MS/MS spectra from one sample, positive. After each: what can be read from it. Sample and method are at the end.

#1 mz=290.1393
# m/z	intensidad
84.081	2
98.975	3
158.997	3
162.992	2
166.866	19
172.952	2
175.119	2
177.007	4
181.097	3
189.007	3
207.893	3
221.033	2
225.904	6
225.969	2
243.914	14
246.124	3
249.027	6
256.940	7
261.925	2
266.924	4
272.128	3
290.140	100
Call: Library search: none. No formula scored well. Mass differences fit H2O to 272.128. Low-mass fragments fit 84.081 C5H10N+. Eluted at 0.8 min.

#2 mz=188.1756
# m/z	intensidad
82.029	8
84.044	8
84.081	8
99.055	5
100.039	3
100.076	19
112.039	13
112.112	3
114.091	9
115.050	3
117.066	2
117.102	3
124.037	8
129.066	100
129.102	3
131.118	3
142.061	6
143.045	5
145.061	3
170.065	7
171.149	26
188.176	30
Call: Tentative composition C9H22N3O+. Some main peaks are unassigned, so the spectrum may be mixed. Eluted at 0.6 min.

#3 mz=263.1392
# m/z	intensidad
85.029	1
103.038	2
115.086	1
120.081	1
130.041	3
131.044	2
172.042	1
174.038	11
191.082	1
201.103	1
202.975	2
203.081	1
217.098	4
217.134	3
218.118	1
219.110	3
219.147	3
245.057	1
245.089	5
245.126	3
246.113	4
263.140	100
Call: Ion C14H19N2O3+, likely [M+H]+ of C14H18N2O3; structure open. Eluted at 1.4 min.

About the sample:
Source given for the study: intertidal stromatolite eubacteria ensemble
Acquired on: Q Exactive
Sample: site: S10; material: pool water (dissolved organic matter); method: C18 reverse phase, positive ESI, Q Exactive; extract: methanol (100%); setting: stromatolite barrage pool
Study: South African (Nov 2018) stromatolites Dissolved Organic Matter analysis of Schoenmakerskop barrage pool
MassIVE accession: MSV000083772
